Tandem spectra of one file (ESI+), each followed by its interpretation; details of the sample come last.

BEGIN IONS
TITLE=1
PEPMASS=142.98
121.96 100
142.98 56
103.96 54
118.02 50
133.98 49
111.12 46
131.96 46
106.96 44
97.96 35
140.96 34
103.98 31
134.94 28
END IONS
Likely inorganic or metal-containing ion. (p = 0.65). Retention time: 24.5 min.

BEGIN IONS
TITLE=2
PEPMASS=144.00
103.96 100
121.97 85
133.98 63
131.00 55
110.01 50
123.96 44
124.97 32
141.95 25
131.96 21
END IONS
Likely inorganic or metal-containing ion. (p = 0.65). Retention time: 24.6 min.

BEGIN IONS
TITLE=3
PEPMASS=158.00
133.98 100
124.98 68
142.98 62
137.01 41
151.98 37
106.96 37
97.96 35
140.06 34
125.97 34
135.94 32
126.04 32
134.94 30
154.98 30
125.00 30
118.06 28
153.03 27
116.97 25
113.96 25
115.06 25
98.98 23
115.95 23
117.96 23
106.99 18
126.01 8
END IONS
Likely inorganic or metal-containing ion. (p = 0.65). Retention time: 24.8 min.

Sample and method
Source: Mus musculus
Mass spectrometer: maXis
Material: brain
Title: Autism MIA mouse model 20140808
Tags: proteomics
